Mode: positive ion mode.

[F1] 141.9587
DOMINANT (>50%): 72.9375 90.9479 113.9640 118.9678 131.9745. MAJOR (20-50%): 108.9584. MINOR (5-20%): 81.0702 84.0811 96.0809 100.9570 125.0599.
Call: Likely inorganic or metal-containing ion. Confidence 0.80. RT = 948 s

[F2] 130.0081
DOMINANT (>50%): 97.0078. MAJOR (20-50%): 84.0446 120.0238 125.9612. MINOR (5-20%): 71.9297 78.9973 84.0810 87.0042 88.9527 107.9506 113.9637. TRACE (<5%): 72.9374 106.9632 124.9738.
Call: No formula scored well. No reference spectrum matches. RT = 951 s

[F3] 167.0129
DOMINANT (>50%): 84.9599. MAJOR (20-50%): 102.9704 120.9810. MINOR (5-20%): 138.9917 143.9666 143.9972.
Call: Likely inorganic or metal-containing ion. Confidence 0.80. RT = 952 s

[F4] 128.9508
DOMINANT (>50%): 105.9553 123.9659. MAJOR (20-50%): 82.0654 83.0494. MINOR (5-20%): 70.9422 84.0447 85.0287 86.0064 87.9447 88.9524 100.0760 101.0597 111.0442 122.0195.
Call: No formula scored well. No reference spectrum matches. RT = 953 s

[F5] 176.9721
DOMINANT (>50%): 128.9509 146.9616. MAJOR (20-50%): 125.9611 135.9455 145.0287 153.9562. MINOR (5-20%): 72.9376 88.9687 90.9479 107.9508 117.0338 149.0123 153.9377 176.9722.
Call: Likely inorganic or metal-containing ion. Confidence 0.80. RT = 954 s

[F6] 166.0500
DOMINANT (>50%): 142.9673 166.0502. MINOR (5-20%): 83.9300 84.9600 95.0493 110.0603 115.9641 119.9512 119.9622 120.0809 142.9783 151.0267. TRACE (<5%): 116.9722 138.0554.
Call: C8H8NO3+; most likely C8H7NO3 as [M+H]+. No structure assigned. RT = 955 s

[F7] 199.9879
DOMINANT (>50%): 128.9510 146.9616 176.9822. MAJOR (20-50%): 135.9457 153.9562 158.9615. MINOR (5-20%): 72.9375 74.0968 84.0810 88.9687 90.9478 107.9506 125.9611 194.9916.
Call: Likely inorganic or metal-containing ion. Confidence 0.80. RT = 957 s

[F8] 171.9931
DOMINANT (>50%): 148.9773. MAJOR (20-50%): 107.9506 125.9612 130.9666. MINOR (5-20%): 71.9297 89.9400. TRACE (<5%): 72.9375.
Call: Likely inorganic or metal-containing ion. Confidence 0.80. RT = 957 s

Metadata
Source given for the study: Solanum lycopersicum
MS platform: Q Exactive
Sample metadata: material: soil; extract: methanol-water (1:1); method: Scherzo column, positive ESI, Q Exactive
Study: Tomato Endophyte Positive Mode
